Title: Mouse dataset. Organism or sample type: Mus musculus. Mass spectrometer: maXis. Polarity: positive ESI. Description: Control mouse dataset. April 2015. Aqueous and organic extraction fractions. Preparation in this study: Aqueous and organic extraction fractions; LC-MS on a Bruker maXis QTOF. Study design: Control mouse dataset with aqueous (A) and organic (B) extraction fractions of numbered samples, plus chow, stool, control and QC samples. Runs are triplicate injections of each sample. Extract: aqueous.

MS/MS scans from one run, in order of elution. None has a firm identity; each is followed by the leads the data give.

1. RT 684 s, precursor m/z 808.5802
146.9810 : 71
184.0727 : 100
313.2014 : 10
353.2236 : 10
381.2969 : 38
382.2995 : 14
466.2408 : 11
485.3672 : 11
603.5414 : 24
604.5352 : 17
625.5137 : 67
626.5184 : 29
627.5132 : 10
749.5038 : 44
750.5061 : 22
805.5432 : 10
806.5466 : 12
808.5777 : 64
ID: Tentative composition C44H84NNaO8P+. (p = 0.84).
Peak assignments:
808.5777 precursor
749.5038 C41H75NaO8P+ (loss of C3H9N)
313.2014 C17H29O5+
146.9810 C2H5NaO4P+

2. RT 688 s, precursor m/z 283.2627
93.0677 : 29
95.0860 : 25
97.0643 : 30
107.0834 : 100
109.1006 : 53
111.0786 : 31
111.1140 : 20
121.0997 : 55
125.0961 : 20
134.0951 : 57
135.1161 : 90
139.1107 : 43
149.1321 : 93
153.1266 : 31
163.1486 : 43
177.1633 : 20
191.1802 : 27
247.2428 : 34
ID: C18H35O2+; most likely C18H34O2 as [M+H]+. No structure assigned. (p = 0.90).
Peak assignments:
153.1266 C10H17O+
149.1321 C11H17+
139.1107 C9H15O+
135.1161 C10H15+
125.0961 C8H13O+
121.0997 C9H13+
109.1006 C8H13+
97.0643 C6H9O+
95.0860 C7H11+

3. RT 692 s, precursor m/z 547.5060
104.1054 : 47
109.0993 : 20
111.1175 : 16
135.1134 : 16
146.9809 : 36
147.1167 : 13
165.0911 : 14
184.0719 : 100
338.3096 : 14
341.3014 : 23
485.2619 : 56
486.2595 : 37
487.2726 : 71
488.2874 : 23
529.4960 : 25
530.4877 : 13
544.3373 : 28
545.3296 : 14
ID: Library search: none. No confident formula. Mass differences fit H2O to 529.4960. By mass alone: 165.0911 C10H13O2+, 147.1167 C11H15+.

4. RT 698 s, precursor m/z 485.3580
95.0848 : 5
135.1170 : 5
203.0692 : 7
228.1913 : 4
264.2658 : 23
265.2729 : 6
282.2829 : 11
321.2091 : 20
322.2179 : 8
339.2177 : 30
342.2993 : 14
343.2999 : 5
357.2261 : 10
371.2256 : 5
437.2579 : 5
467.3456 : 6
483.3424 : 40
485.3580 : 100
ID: Tentative composition C26H49N2O6+.

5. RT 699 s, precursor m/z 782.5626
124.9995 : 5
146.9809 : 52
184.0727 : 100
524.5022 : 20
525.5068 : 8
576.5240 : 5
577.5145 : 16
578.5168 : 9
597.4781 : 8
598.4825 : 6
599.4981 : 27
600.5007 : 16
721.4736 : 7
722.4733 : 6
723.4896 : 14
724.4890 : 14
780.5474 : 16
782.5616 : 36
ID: Tentative composition C42H82NNaO8P+. (p = 0.83).
Peak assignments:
782.5616 precursor
724.4890 C38H72NNaO8P+ (loss of C4H10)
723.4896 C39H73NaO8P+ (loss of C3H9N)
524.5022 C33H66NO3+
146.9809 C2H5NaO4P+

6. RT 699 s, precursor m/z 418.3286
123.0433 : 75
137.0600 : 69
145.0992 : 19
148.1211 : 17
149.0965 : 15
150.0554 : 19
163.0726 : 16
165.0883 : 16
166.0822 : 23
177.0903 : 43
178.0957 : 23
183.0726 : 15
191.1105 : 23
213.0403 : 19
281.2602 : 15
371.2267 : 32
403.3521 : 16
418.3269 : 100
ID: The ion is C24H45NNaO3+. Another ion of the same compound would help confirm this.

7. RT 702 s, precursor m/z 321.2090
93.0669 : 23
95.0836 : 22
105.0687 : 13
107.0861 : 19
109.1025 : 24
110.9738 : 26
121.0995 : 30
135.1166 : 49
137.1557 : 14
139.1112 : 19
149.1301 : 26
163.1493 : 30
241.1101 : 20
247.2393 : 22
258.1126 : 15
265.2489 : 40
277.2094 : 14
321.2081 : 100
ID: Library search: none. No confident formula. By mass alone: 135.1166 C10H15+, 107.0861 C8H11+, 105.0687 C8H9+.

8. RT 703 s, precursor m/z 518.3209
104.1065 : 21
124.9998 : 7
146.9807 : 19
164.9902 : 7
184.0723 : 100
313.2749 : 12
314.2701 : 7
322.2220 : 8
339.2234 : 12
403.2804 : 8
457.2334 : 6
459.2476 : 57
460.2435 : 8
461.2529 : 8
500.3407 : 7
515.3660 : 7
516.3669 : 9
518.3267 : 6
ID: Tentative composition C24H50NNaO7P+. (p = 0.89).
Peak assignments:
460.2435 C20H40NNaO7P+ (loss of C4H10)
459.2476 C21H41NaO7P+ (loss of C3H9N)
313.2749 C22H35N+•
146.9807 C2H5NaO4P+
104.1065 C5H14NO+

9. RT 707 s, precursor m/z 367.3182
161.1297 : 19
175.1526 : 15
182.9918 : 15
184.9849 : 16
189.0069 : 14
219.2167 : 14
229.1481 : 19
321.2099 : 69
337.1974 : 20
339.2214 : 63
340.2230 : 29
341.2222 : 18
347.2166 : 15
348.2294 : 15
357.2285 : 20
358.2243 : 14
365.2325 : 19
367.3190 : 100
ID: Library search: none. No confident formula.

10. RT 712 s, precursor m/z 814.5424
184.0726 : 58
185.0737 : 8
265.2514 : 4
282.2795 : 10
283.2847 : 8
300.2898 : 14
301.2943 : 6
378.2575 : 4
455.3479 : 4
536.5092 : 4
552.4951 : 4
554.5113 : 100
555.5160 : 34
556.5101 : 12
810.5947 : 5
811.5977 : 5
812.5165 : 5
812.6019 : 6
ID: Tentatively the lipid PI-Cer 34:0;O4 (C40H80NO13P, [M+H]+). (p = 0.62).
Peak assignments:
554.5113 C34H68NO4+
455.3479 C23H52O6P+
300.2898 C18H38NO2+
282.2795 C18H36NO+
265.2514 C18H33O+
184.0726 C5H15NO4P+

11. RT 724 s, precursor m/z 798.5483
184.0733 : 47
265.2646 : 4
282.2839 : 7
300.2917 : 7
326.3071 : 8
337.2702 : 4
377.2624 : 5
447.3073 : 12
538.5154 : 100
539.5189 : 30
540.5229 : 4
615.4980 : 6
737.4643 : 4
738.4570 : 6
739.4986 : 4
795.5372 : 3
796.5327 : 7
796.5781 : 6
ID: Tentatively the lipid PI-Cer 34:0;O3 (C40H80NO12P, [M+H]+). (p = 0.61).
Peak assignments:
615.4980 C39H67O5+
538.5154 C34H68NO3+
184.0733 C5H15NO4P+

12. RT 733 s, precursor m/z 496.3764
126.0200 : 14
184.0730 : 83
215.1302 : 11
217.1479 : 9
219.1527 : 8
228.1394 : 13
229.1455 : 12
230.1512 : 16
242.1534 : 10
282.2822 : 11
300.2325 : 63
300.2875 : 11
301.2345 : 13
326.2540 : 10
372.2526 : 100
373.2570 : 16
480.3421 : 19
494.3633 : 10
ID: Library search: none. No confident formula.

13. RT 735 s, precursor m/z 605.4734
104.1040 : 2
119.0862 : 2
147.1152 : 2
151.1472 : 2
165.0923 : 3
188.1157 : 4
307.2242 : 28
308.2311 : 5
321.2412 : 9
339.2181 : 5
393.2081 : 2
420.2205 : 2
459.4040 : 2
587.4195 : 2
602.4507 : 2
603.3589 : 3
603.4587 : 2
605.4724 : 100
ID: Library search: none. No confident formula. By mass alone: 151.1472 C11H19+.

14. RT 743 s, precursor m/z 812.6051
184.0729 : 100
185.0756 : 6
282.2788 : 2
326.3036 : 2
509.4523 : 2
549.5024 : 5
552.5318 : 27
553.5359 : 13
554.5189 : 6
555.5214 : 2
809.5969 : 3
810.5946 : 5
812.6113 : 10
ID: Tentative composition C46H85NO8P+. What was isolated is the M+2 isotope of that ion. (p = 0.53)

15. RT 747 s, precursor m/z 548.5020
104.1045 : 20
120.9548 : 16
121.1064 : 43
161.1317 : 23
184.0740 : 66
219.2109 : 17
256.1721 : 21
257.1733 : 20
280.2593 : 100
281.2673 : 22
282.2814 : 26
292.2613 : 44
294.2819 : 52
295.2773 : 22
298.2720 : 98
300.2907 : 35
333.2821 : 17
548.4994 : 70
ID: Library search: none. No confident formula. By mass alone: 161.1317 C12H17+.

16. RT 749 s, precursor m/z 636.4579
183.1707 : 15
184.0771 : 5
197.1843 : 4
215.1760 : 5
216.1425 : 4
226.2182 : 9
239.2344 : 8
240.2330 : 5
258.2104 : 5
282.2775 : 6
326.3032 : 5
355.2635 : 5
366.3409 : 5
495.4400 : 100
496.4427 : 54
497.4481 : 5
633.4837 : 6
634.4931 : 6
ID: The ion is C33H67NO8P+. Class: Glycerophospholipids. This scan alone may not settle the call. (p = 0.98).
Peak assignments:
495.4400 C31H59O4+
326.3032 C20H40NO2+
282.2775 C18H36NO+

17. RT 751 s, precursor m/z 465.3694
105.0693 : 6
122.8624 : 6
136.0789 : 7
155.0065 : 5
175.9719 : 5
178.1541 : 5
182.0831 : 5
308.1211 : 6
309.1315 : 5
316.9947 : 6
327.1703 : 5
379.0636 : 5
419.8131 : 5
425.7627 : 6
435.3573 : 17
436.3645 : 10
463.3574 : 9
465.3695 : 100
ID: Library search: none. No confident formula. Mass differences fit CH2O to 435.3573. By mass alone: 105.0693 C8H9+.

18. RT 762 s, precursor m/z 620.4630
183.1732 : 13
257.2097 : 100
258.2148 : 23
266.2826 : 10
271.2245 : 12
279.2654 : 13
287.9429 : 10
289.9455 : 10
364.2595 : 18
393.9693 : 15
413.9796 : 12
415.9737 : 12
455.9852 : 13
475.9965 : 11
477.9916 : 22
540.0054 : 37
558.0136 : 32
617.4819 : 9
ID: C33H67NO7P+; most likely C33H66NO7P as [M+H]+. No structure assigned. Some main peaks are unassigned, so the spectrum may be mixed.

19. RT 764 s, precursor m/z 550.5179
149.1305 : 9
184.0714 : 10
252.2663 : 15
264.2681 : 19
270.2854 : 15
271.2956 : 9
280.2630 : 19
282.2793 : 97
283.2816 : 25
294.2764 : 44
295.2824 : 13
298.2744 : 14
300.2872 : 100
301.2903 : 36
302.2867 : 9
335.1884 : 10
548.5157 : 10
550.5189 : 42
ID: Tentative composition C35H68NO3+. (p = 0.77).
Peak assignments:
300.2872 C18H38NO2+
298.2744 C18H36NO2+
294.2764 C19H36NO+
282.2793 C18H36NO+
280.2630 C18H34NO+
264.2681 C18H34N+
252.2663 C17H34N+

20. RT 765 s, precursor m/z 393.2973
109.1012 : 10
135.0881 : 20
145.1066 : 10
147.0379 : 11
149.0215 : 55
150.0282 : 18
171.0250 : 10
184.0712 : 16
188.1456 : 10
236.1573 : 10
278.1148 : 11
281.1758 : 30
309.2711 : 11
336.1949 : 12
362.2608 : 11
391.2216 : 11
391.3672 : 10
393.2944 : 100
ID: Tentative composition C22H42NaO4+. This spectrum alone may not be enough to confirm it.

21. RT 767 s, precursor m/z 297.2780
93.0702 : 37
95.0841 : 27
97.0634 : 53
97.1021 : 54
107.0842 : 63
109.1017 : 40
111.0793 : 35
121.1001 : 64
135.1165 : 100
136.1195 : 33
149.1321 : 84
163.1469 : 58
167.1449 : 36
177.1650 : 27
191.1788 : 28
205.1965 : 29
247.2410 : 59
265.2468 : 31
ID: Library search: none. Formula candidates: C19H37O2+ (52% of fragment height). If right, neutral C19H36O2, [M+H]+. If C19H37O2+: assigned ions: 247.2410 C18H31+, 163.1469 C12H19+, 149.1321 C11H17+, 135.1165 C10H15+, 121.1001 C9H13+, 111.0793 C7H11O+, 109.1017 C8H13+, 107.0842 C8H11+, 93.0702 C7H9+.

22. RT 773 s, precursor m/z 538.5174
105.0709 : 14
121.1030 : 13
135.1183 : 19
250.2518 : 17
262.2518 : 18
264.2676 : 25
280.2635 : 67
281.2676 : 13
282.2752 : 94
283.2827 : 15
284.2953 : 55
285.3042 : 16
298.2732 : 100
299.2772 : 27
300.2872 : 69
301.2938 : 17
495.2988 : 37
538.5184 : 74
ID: Tentative composition C34H68NO3+.

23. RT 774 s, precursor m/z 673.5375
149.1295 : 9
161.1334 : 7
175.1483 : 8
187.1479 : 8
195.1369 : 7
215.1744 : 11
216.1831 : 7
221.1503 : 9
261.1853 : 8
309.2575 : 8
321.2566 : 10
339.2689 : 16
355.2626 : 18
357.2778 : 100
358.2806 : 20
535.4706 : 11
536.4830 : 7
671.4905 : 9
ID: Tentative composition C42H73O6+. (p = 0.55).
Ranked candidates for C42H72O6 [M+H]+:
CCCCCCC(O)CC=CCCCCCCCC(=O)OC1CCC2(C)C(CCC3C2CC(O)C2(C)C(C(C)CCC(=O)O)CCC32)C1 (in silico) 0.07
CCCCCCC(O)CC=CCCCCCCCC(=O)OC1CCC2(C)C(C1)CC(O)C1C2CCC2(C)C(C(C)CCC(=O)O)CCC12 (in silico) 0.04
something else 0.89
Peak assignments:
535.4706 C34H63O4+
357.2778 C24H37O2+
355.2626 C24H35O2+
339.2689 C24H35O+
321.2566 C24H33+
309.2575 C23H33+
261.1853 C17H25O2+
195.1369 C12H19O2+
187.1479 C14H19+
175.1483 C13H19+

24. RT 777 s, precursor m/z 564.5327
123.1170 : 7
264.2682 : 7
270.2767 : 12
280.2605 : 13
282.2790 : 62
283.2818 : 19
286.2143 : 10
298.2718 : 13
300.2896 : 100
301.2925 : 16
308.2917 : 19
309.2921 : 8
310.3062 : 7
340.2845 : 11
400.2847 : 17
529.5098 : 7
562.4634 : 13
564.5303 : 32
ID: Tentative composition C36H70NO3+. (p = 0.86).
Peak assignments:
564.5303 precursor
340.2845 C20H38NO3+
308.2917 C20H38NO+
300.2896 C18H38NO2+
298.2718 C18H36NO2+
282.2790 C18H36NO+
270.2767 C17H36NO+
264.2682 C18H34N+
123.1170 C9H15+

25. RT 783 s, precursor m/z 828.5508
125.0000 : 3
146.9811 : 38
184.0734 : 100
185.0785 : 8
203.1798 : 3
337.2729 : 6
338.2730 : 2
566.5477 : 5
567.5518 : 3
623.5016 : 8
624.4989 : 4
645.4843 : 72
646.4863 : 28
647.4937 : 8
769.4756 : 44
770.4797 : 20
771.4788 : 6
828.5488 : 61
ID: Tentative composition C46H80NNaO8P+. Class: Glycerophospholipids. (p = 0.89).
Peak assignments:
828.5488 precursor
769.4756 C43H71NaO8P+ (loss of C3H9N)
566.5477 C36H72NO3+
337.2729 C21H37O3+
146.9811 C2H5NaO4P+
